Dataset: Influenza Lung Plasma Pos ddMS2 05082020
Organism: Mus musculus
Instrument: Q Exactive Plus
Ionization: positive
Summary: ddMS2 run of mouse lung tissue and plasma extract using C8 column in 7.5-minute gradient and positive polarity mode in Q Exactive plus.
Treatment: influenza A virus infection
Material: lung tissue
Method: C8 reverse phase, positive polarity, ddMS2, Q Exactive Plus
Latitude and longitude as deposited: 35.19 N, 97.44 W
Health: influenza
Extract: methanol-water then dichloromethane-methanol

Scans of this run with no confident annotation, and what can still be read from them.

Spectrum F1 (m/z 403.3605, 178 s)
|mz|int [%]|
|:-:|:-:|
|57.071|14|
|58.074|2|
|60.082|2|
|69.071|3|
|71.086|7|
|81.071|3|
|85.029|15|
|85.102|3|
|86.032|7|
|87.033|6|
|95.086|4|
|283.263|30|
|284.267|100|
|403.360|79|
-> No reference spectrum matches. No formula scored well. By mass alone: 85.029 C4H5O2+, 71.086 C5H11+, 57.071 C4H9+.

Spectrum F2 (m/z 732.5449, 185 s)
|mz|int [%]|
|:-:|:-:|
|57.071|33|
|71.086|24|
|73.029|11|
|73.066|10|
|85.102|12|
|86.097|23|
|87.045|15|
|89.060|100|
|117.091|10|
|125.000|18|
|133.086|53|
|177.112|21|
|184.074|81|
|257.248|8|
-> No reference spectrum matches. No formula scored well. By mass alone: 117.091 C6H13O2+, 89.060 C4H9O2+, 87.045 C4H7O2+, 86.097 C5H12N+, 85.102 C6H13+, 73.066 C4H9O+, 73.029 C3H5O2+, 71.086 C5H11+, 57.071 C4H9+.

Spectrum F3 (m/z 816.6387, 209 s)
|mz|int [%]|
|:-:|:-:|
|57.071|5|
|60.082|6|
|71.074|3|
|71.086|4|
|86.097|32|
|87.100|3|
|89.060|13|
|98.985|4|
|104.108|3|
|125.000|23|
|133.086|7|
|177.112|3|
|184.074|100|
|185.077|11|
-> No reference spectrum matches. No formula scored well. By mass alone: 89.060 C4H9O2+, 86.097 C5H12N+, 60.082 C3H10N+.

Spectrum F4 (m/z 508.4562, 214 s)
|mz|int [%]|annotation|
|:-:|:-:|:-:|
|57.071|39|C4H9+|
|71.086|32|C5H11+|
|83.086|5|C6H11+|
|85.102|20|C6H13+|
|88.040|20||
|89.060|100||
|97.102|6|C7H13+|
|133.086|56||
|155.011|5||
|177.113|12||
|195.003|5||
|239.149|31|C10H23O6+|
|341.341|6||
|491.431|50|C28H59O6+ (loss of NH3)|
-> Tentatively 2-[2-[2-[2-(2-octadecoxyethoxy)ethoxy]ethoxy]ethoxy]ethanol, CCCCCCCCCCCCCCCCCCOCCOCCOCCOCCOCCO or a related isomer (C28H58O6, [M+NH4]+).
Ranked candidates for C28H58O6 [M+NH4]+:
2-[2-[2-[2-(2-octadecoxyethoxy)ethoxy]ethoxy]ethoxy]ethanol, CCCCCCCCCCCCCCCCCCOCCOCCOCCOCCOCCO 57%
other 43%

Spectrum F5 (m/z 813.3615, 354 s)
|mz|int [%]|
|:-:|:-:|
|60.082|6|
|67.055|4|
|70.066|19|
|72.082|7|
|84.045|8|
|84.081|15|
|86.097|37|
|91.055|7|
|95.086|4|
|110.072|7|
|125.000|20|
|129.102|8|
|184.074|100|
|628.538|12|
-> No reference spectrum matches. No formula scored well. By mass alone: 110.072 C5H8N3+, 91.055 C7H7+, 86.097 C5H12N+, 84.081 C5H10N+, 84.045 C4H6NO+, 72.082 C4H10N+, 70.066 C4H8N+, 60.082 C3H10N+.

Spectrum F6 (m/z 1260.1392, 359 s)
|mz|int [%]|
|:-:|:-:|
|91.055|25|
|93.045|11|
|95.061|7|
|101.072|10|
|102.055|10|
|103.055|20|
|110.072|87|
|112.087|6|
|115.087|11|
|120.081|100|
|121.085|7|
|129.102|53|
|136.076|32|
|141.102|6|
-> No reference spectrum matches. No formula scored well. By mass alone: 120.081 C8H10N+, 115.087 C5H11N2O+, 112.087 C5H10N3+, 110.072 C5H8N3+, 103.055 C8H7+, 102.055 C4H8NO2+, 101.072 C4H9N2O+, 95.061 C5H7N2+, 93.045 C5H5N2+, 91.055 C7H7+.

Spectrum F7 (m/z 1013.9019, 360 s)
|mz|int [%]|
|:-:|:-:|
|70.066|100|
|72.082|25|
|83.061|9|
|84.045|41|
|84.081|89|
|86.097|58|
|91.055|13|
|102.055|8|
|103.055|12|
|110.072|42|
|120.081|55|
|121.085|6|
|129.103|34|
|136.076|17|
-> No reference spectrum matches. No formula scored well. By mass alone: 120.081 C8H10N+, 110.072 C5H8N3+, 103.055 C8H7+, 102.055 C4H8NO2+, 91.055 C7H7+, 86.097 C5H12N+, 84.081 C5H10N+, 84.045 C4H6NO+, 83.061 C4H7N2+, 72.082 C4H10N+, 70.066 C4H8N+.

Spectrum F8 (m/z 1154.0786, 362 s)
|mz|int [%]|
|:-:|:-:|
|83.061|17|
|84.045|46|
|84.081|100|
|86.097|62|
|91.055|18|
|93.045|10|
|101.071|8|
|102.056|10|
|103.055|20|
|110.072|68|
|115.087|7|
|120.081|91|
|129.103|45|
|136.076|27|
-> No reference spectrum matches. No formula scored well. By mass alone: 120.081 C8H10N+, 115.087 C5H11N2O+, 110.072 C5H8N3+, 103.055 C8H7+, 102.056 C4H8NO2+, 101.071 C4H9N2O+, 93.045 C5H5N2+, 91.055 C7H7+, 86.097 C5H12N+, 84.081 C5H10N+, 84.045 C4H6NO+, 83.061 C4H7N2+.

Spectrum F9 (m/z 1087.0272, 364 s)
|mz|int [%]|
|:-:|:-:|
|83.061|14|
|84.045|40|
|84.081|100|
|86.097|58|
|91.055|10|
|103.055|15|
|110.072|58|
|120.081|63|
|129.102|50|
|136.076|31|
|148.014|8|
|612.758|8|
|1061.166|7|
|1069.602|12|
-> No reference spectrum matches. No formula scored well. By mass alone: 120.081 C8H10N+, 110.072 C5H8N3+, 103.055 C8H7+, 91.055 C7H7+, 86.097 C5H12N+, 84.081 C5H10N+, 84.045 C4H6NO+, 83.061 C4H7N2+.
